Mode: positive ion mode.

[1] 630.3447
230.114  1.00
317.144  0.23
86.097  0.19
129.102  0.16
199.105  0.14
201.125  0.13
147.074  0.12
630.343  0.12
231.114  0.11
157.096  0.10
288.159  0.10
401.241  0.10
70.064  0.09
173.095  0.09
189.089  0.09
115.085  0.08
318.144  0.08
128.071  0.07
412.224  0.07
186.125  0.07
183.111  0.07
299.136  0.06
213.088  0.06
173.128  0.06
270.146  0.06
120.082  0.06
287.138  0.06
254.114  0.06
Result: Likely formula C27H47N7O10 ([M+H]+, ion C27H48N7O10+). Likely class: Polypeptides. This scan alone may not settle the call. Estimated probability 0.87. RT 2.9 min.

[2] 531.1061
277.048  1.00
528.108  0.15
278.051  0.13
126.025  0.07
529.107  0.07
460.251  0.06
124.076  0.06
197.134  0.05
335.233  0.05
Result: Ion formula probably C30H20NaO8+. Estimated probability 0.73. RT 3.9 min.

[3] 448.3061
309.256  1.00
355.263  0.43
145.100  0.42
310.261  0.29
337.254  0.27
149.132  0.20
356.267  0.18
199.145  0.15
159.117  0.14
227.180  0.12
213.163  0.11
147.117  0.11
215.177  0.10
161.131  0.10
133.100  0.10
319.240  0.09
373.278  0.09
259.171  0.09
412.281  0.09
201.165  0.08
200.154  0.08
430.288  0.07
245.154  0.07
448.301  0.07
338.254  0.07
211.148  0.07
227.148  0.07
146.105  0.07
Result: Ion formula probably C26H42NO5+. This ion alone may not settle the call. RT 5.1 min.

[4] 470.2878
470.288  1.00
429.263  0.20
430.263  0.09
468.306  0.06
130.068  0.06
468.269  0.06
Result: Ion formula probably C26H41NNaO5+. This ion alone may not settle the call. RT 5.1 min.

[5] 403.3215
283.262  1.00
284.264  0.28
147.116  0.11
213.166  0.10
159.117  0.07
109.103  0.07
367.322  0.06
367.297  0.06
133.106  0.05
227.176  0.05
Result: Ion formula probably C26H43O3+. This scan alone may not settle the call. RT 6.7 min.

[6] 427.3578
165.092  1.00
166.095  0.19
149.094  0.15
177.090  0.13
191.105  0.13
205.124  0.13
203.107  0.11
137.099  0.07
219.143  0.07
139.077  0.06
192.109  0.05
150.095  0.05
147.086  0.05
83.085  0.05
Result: Likely formula C29H46O2 ([M+H]+, ion C29H47O2+). Likely class: Prenol lipids. This scan alone may not settle the call. Estimated probability 0.70. RT 8.2 min.
Ranked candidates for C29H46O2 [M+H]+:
  CC(C)=CCCC(C)=CCCC(C)CCCC1(C)CCc2c(C)c(O)c(C)c(C)c2O1, p=30%
  CC(C)=CCCC(C)=CCCC(C)=CCCC(C)CCc1c(C)c(O)c(C)c(C)c1O, p=5%
  none of these, p=65%

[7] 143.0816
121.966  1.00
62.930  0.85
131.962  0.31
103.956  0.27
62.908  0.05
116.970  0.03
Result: Ion formula probably C6H11N2O2+. Some main peaks are unassigned, so the spectrum may be mixed. RT 12.1 min.

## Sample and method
Organism: Acinonyx jubatus
Instrument: maXis
Study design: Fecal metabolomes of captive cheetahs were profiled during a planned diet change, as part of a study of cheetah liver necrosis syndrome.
Extract: 50% methanol
Material: feces
Treatment: diet transition phase 2
Method: C18 UHPLC, maXis Q-TOF, positive mode
Project: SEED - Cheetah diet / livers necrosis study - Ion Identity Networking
Tags: cheetah, liver, diet, food, fecal
